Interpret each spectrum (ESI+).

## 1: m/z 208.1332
(84.960 84),(85.028 18) C4H5O2+,(102.970 16),(107.086 13) C8H11+,(109.065 11) C7H9O+ loss of C5H9NO,(125.986 10),(143.997 30),(149.096 28) C10H13O+ loss of C2H5NO,(190.123 43) C12H16NO+ loss of H2O,(208.133 100) C12H18NO2+ (precursor).
Result: Ion formula C12H18NO2+; adduct and structure open. (p = 0.92). Observed at 141 s.

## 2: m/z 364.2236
(55.055 8) C4H7+,(70.065 26) C4H8N+,(72.081 100) C4H10N+,(84.081 14) C5H10N+,(86.097 28) C5H12N+,(120.081 17) C8H10N+,(166.086 8) C9H12NO2+,(171.149 70) C9H19N2O+,(199.144 25) C10H19N2O2+,(263.139 16) C14H19N2O3+.
Result: Likely Val-Val-Phe, CC(C)C(N)C(=O)NC(C(=O)NC(Cc1ccccc1)C(=O)O)C(C)C or a close isomer (C19H29N3O4, [M+H]+). Likely class: Polypeptides. (p = 0.73). Observed at 172 s.
Candidates for C19H29N3O4 [M+H]+, with the chance of each: Val-Val-Phe, CC(C)C(N)C(=O)NC(C(=O)NC(Cc1ccccc1)C(=O)O)C(C)C, p=73%; other, p=27%

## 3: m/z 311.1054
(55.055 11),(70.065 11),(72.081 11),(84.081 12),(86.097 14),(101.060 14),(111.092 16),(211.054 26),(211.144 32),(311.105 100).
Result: By mass alone: 111.092 C6H11N2+, 86.097 C5H12N+, 84.081 C5H10N+, 72.081 C4H10N+, 70.065 C4H8N+, 55.055 C4H7+. Formula candidates: C14H19N2O4S+ 0.49. Observed at 142 s.

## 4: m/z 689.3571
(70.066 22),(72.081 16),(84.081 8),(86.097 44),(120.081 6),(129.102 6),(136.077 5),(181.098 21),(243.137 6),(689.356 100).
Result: By mass alone: 136.077 C8H10NO+, 120.081 C8H10N+, 86.097 C5H12N+, 84.081 C5H10N+, 72.081 C4H10N+, 70.066 C4H8N+. Observed at 164 s.

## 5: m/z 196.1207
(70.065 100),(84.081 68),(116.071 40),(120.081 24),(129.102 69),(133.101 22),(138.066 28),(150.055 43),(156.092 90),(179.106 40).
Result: By mass alone: 138.066 C6H8N3O+, 133.101 C10H13+, 120.081 C8H10N+. Observed at 131 s.

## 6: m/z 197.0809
(73.029 26) C3H5O2+,(125.060 27) C7H9O2+ loss of C3H4O2,(137.060 4) C8H9O2+ loss of C2H4O2,(149.060 3),(151.039 100) C8H7O3+ loss of C2H6O,(151.075 5) C9H11O2+ loss of CH2O2,(152.042 4),(179.070 35) C10H11O3+ loss of H2O,(179.106 5),(197.081 12) C10H13O4+ (precursor).
Result: [M+H]+ of C10H12O4; best candidate, uncertain: beta-Hydroxypropiovanillone, COc1cc(C(=O)CCO)ccc1O. Likely class: Organooxygen compounds. (p = 0.57). Observed at 135 s.
Candidates for C10H12O4 [M+H]+, with the chance of each: beta-Hydroxypropiovanillone, COc1cc(C(=O)CCO)ccc1O, p=57%; 3-hydroxy-1-(3-hydroxy-4-methoxyphenyl)propan-1-one, COc1ccc(C(=O)CCO)cc1O, p=3%; other, p=40%

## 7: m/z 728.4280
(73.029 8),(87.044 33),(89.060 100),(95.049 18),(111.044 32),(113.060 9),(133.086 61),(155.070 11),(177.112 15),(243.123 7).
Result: By mass alone: 155.070 C8H11O3+, 113.060 C6H9O2+, 111.044 C6H7O2+, 89.060 C4H9O2+, 87.044 C4H7O2+, 73.029 C3H5O2+. Observed at 169 s.

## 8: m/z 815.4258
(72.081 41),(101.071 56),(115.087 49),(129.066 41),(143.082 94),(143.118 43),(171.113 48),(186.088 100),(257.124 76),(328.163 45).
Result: By mass alone: 143.082 C6H11N2O2+, 129.066 C5H9N2O2+, 115.087 C5H11N2O+, 101.071 C4H9N2O+, 72.081 C4H10N+. Observed at 160 s.

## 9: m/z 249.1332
(83.086 100) C6H11+,(111.081 47) C7H11O+,(121.101 20) C9H13+,(149.096 18) C10H13O+,(157.086 24) C8H13O3+ loss of C3H8O3,(161.012 19),(175.097 74) C8H15O4+ loss of C3H6O2,(213.112 68) C11H17O4+ loss of 2 H2O,(227.104 21),(231.122 30) C11H19O5+ loss of H2O.
Result: Tentatively the lipid MG 8:1;O2 (C11H20O6, [M+H]+). (p = 0.56). Observed at 166 s.

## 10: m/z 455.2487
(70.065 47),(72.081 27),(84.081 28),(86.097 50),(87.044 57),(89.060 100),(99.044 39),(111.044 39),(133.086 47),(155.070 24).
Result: By mass alone: 155.070 C8H11O3+, 89.060 C4H9O2+, 87.044 C4H7O2+, 86.097 C5H12N+, 84.081 C5H10N+, 72.081 C4H10N+, 70.065 C4H8N+. Observed at 160 s.

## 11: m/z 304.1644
(72.081 22) C4H10N+,(86.097 12) C5H12N+,(116.071 10) C5H10NO2+,(130.065 16) C9H8N+,(132.081 30) C9H10N+,(144.081 37) C10H10N+,(159.092 100) C10H11N2+,(170.060 22) C11H8NO+,(287.139 55) C16H19N2O3+ loss of NH3,(304.161 12).
Result: Likely tryptophylvaline, CC(C)C(NC(=O)C(N)Cc1c[nH]c2ccccc12)C(=O)O or a close isomer (C16H21N3O3, [M+H]+). (p = 0.74). Observed at 145 s.
Candidates for C16H21N3O3 [M+H]+, with the chance of each: tryptophylvaline, CC(C)C(NC(=O)C(N)Cc1c[nH]c2ccccc12)C(=O)O, p=74%; other, p=26%

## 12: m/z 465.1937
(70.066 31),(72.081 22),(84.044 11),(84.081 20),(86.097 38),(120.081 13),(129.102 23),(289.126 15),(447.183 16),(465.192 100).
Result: Neutral losses: H2O to 447.183. By mass alone: 129.102 C6H13N2O+, 120.081 C8H10N+, 86.097 C5H12N+, 84.081 C5H10N+, 84.044 C4H6NO+, 72.081 C4H10N+, 70.066 C4H8N+. Formula candidates: C16H29N6O10+ 0.27. Observed at 138 s.

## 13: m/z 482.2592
(70.065 19) C4H8N+,(72.081 11) C4H10N+,(84.081 13) C5H10N+,(86.097 42) C5H12N+,(116.071 10) C5H10NO2+,(136.076 20) C8H10NO+,(340.185 13),(381.212 9),(411.222 38),(482.260 100) C20H37N5NaO7+ (precursor).
Result: C20H37N5NaO7+; most likely C20H37N5O7 as [M+Na]+. No structure assigned. Likely class: Carboxylic acids and derivatives. This ion alone may not settle the call. (p = 0.89). Observed at 135 s.

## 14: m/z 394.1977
(70.065 7) C4H8N+,(72.081 9) C4H10N+,(84.081 5) C5H10N+,(86.097 100) C5H12N+,(120.081 92) C8H10N+,(150.058 5),(209.079 28) C9H11N3O3+•,(233.165 66) C14H21N2O+,(234.168 5),(261.160 10) C15H21N2O2+.
Result: [M+H]+ of C19H27N3O6; a weak lead is Ile-Phe-Asp, CCC(C)C(N)C(=O)NC(Cc1ccccc1)C(=O)NC(CC(=O)O)C(=O)O or something close to it. Likely class: Carboxylic acids and derivatives. (p = 0.50). Observed at 135 s.
Candidates for C19H27N3O6 [M+H]+, with the chance of each: Ile-Phe-Asp, CCC(C)C(N)C(=O)NC(Cc1ccccc1)C(=O)NC(CC(=O)O)C(=O)O, p=50%; Leu-Phe-Asp, CC(C)CC(N)C(=O)NC(Cc1ccccc1)C(=O)NC(CC(=O)O)C(=O)O, p=9%; other, p=41%

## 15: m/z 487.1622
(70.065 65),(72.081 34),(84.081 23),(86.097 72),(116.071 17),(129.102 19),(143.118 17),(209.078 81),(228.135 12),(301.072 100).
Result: By mass alone: 116.071 C5H10NO2+, 86.097 C5H12N+, 84.081 C5H10N+, 72.081 C4H10N+, 70.065 C4H8N+. Observed at 150 s.

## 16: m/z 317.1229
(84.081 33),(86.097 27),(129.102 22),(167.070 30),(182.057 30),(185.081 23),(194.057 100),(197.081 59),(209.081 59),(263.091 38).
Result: Neutral losses: 3 H2O to 263.091, C5H8O4 to 185.081. By mass alone: 86.097 C5H12N+, 84.081 C5H10N+. Observed at 140 s.

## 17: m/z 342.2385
(70.065 18) C4H8N+,(72.081 5) C4H10N+,(84.081 7) C5H10N+,(86.097 100) C5H12N+,(87.044 5) C4H7O2+,(116.071 63) C5H10NO2+,(199.108 5) C9H15N2O3+,(199.181 43) C11H23N2O+,(227.176 14) C12H23N2O2+,(301.073 19).
Result: [M+H]+ of C17H31N3O4; a weak lead is Ile-Ile-Pro, CCC(C)C(N)C(=O)NC(C(=O)N1CCCC1C(=O)O)C(C)CC or something close to it. (p = 0.52). Observed at 147 s.
Candidates for C17H31N3O4 [M+H]+, with the chance of each: Ile-Ile-Pro, CCC(C)C(N)C(=O)NC(C(=O)N1CCCC1C(=O)O)C(C)CC, p=25%; Ile-Leu-Pro, CCC(C)C(N)C(=O)NC(CC(C)C)C(=O)N1CCCC1C(=O)O, p=8%; Leu-Ile-Pro, CCC(C)C(NC(=O)C(N)CC(C)C)C(=O)N1CCCC1C(=O)O, p=5%; Leu-Leu-Pro, CC(C)CC(N)C(=O)NC(CC(C)C)C(=O)N1CCCC1C(=O)O, p=5%; other, p=57%

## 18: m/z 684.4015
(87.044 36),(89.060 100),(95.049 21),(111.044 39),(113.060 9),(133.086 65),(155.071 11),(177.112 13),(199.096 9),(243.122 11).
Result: By mass alone: 155.071 C8H11O3+, 89.060 C4H9O2+, 87.044 C4H7O2+. Observed at 163 s.

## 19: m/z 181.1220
(83.049 36) C5H7O+ loss of C6H10O,(93.070 33) C7H9+ loss of C4H8O2,(121.101 60) C9H13+ loss of C2H4O2,(125.060 90) C7H9O2+ loss of C4H8,(135.080 39) C9H11O+ loss of C2H6O,(136.076 32),(163.075 32),(163.087 40),(163.112 100) C11H15O+ loss of H2O,(181.122 49) C11H17O2+ (precursor).
Result: C11H17O2+; most likely C11H16O2 as [M+H]+. No structure assigned. (p = 0.82). Observed at 162 s.

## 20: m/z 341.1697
(84.081 5) C5H10N+,(86.097 7) C5H12N+,(89.060 6) C4H9O2+,(101.060 6) C5H9O2+,(103.039 7) C4H7O3+,(164.071 8) C9H10NO2+,(182.081 5) C9H12NO3+,(205.097 17) C11H13N2O2+,(241.118 10) C11H17N2O4+,(341.171 100) C16H25N2O6+ (precursor).
Result: Best ion formula, uncertain: C16H25N2O6+. (p = 0.68). Observed at 143 s.
Candidates for C16H24N2O6 [M+H]+, with the chance of each: Miridesap, O=C(O)C1CCCN1C(=O)CCCCC(=O)N1CCCC1C(=O)O, p=23%; other, p=77%

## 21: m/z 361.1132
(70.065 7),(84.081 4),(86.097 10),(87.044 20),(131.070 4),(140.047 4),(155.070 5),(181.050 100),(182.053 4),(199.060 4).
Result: Neutral losses: C6H12O6 to 181.050. By mass alone: 87.044 C4H7O2+, 86.097 C5H12N+, 70.065 C4H8N+. Formula candidates: C16H17N4O6+ 0.09. Observed at 137 s.

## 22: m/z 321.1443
(116.071 10) C5H10NO2+,(120.081 5) C8H10N+,(122.060 44) C7H8NO+,(136.076 100) C8H10NO+,(137.079 5),(150.055 65) C8H8NO2+,(164.071 12) C9H10NO2+,(168.066 14) C8H10NO3+,(180.102 6) C10H14NO2+,(182.081 6) C9H12NO3+.
Result: Best ion formula, uncertain: C16H21N2O5+. The call may need more than this one scan. (p = 0.74). Observed at 163 s.

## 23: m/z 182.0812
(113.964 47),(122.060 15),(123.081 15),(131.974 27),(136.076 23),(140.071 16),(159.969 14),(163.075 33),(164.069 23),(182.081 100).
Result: C9H12NO3+; most likely C9H11NO3 as [M+H]+. No structure assigned. Observed at 141 s.

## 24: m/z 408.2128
(70.065 6) C4H8N+,(84.081 5) C5H10N+,(86.097 100) C5H12N+,(120.081 98) C8H10N+,(148.061 12) C5H10NO4+,(200.140 5) C9H18N3O2+,(233.165 66) C14H21N2O+,(234.168 6),(261.161 15) C15H21N2O2+,(295.128 12) C14H19N2O5+.
Result: C20H30N3O6+; most likely C20H29N3O6 as [M+H]+. No structure assigned. Likely class: Polypeptides. (p = 1.00). Observed at 140 s.
Candidates for C20H29N3O6 [M+H]+, with the chance of each: Leu-Phe-Glu, CC(C)CC(N)C(=O)NC(Cc1ccccc1)C(=O)NC(CCC(=O)O)C(=O)O, p=28%; Ile-Phe-Glu, CCC(C)C(N)C(=O)NC(Cc1ccccc1)C(=O)NC(CCC(=O)O)C(=O)O, p=17%; other, p=55%

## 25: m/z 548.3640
(70.066 9) C4H8N+,(72.081 5) C4H10N+,(86.097 11) C5H12N+,(87.044 10) C4H7O2+,(89.060 100) C4H9O2+,(120.081 4),(133.086 72) C6H13O3+,(177.112 23) C8H17O4+,(503.306 9) C22H47O12+ loss of C2H7N,(548.366 4) C24H54NO12+ (precursor).
Result: Best ion formula, uncertain: C24H54NO12+. (p = 0.66). Observed at 175 s.

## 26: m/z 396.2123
(70.065 44) C4H8N+,(72.081 27) C4H10N+,(74.060 19) C3H8NO+,(84.081 35) C5H10N+,(86.097 97) C5H12N+,(110.071 19) C5H8N3+,(129.102 23) C6H13N2O+,(136.076 32) C8H10NO+,(187.144 100) C9H19N2O2+,(396.212 26) C19H30N3O6+ (precursor).
Result: C19H30N3O6+; most likely C19H29N3O6 as [M+H]+. No structure assigned. Likely class: Polypeptides. (p = 0.97). Observed at 131 s.
Candidates for C19H29N3O6 [M+H]+, with the chance of each: Leu-Thr-Tyr, CC(C)CC(N)C(=O)NC(C(=O)NC(Cc1ccc(O)cc1)C(=O)O)C(C)O, p=8%; Thr-Leu-Tyr, CC(C)CC(NC(=O)C(N)C(C)O)C(=O)NC(Cc1ccc(O)cc1)C(=O)O, p=3%; other, p=89%

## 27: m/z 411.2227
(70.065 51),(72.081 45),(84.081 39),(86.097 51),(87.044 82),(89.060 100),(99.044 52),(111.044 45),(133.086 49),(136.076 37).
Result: By mass alone: 136.076 C8H10NO+, 133.086 C6H13O3+, 99.044 C5H7O2+, 89.060 C4H9O2+, 87.044 C4H7O2+, 86.097 C5H12N+, 84.081 C5H10N+, 72.081 C4H10N+, 70.065 C4H8N+. Observed at 150 s.

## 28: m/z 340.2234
(84.081 13) C5H10N+,(86.097 13) C5H12N+,(98.096 15) C6H12N+,(129.102 10) C6H13N2O+,(164.071 10) C9H10NO2+,(196.133 37) C11H18NO2+,(223.109 16) C11H15N2O3+,(223.144 30) C12H19N2O2+,(295.202 12) C16H27N2O3+ loss of CH3NO,(340.224 100) C17H30N3O4+ (precursor).
Result: Best ion formula, uncertain: C17H30N3O4+. (p = 0.81). Observed at 133 s.

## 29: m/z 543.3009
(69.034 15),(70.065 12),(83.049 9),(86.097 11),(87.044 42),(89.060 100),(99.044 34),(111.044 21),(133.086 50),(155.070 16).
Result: By mass alone: 155.070 C8H11O3+, 89.060 C4H9O2+, 87.044 C4H7O2+, 86.097 C5H12N+, 70.065 C4H8N+, 69.034 C4H5O+. Observed at 173 s.

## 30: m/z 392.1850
(70.065 28) C4H8N+,(86.097 100) C5H12N+,(104.053 33) C4H10NS+,(116.071 38) C5H10NO2+,(136.076 39) C8H10NO+,(149.023 55) C8H5O3+,(150.058 77) C5H12NO2S+,(197.129 41) C10H17N2O2+,(213.112 30) C11H17O4+,(215.139 60) C10H19N2O3+.
Result: Best ion formula, uncertain: C16H30N3O6S+. (p = 0.78). Observed at 137 s.

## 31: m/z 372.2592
(72.081 8),(86.097 8),(89.060 100) C4H9O2+,(129.102 6),(133.086 88) C6H13O3+,(177.112 25) C8H17O4+,(283.174 5) C12H27O7+ loss of C4H11NO,(327.201 62) C14H31O8+ loss of C2H7N,(328.205 5),(372.259 8) C16H38NO8+ (precursor).
Result: C16H38NO8+; most likely C16H34O8 as [M+NH4]+. No structure assigned. Likely class: Organooxygen compounds. (p = 0.86). Observed at 139 s.
Candidates for C16H34O8 [M+NH4]+, with the chance of each: CCOCCOCCOCCOCCOCCOCCOCCO, p=30%; CCC(O)COCCOCCOCCOCCOCCOCCO, p=5%; other, p=65%

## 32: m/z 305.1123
(70.065 36) C4H8N+,(84.081 45) C5H10N+,(86.097 76) C5H12N+,(120.081 41) C8H10N+,(129.102 47),(136.076 34) C8H10NO+,(197.108 36) C13H13N2+,(225.102 44) C14H13N2O+ loss of CH4O4,(269.092 67) C15H13N2O3+ loss of 2 H2O,(305.113 100) C15H17N2O5+ (precursor).
Result: Best ion formula, uncertain: C15H17N2O5+. (p = 0.59). Observed at 132 s.

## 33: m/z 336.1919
(72.081 14) C4H10N+,(74.060 15) C3H8NO+,(84.081 22) C5H10N+,(86.097 69) C5H12N+,(120.081 100) C8H10N+,(129.102 29) C6H13N2O+,(132.102 17) C6H14NO2+,(177.102 91) C10H13N2O+,(205.097 15) C11H13N2O2+,(336.196 15).
Result: C17H26N3O4+; most likely C17H25N3O4 as [M+H]+. No structure assigned. (p = 0.92). Observed at 174 s.
Candidates for C17H25N3O4 [M+H]+, with the chance of each: Gly-Phe-Leu, CC(C)CC(NC(=O)C(Cc1ccccc1)NC(=O)CN)C(=O)O, p=19%; Gly-Phe-Ile, CCC(C)C(NC(=O)C(Cc1ccccc1)NC(=O)CN)C(=O)O, p=9%; other, p=72%

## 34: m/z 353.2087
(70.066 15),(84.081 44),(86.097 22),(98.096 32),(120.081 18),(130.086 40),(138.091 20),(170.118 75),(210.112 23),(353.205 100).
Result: Formula candidates: C18H29N2O5+ 0.56. Top candidate: [M+H]+ of C18H28N2O5. If C18H29N2O5+: fragment formulas: 210.112 C11H16NO3+, 170.118 C9H16NO2+, 138.091 C8H12NO+, 130.086 C6H12NO2+, 120.081 C8H10N+, 98.096 C6H12N+, 86.097 C5H12N+, 84.081 C5H10N+, 70.066 C4H8N+. Observed at 161 s.

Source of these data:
Organism or sample type: Homo sapiens
Instrument: Q Exactive
Sample metadata: material: feces; method: C18 RP-UHPLC Q Exactive positive; dose: 20 mg feces
Project: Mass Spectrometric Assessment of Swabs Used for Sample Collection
